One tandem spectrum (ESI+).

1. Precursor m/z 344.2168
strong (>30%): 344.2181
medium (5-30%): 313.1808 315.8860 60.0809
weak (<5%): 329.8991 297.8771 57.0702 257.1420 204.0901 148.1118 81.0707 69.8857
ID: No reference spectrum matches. Formula: undetermined. Small ions: 148.1118 C10H14N+, 60.0809 C3H10N+, 57.0702 C4H9+.
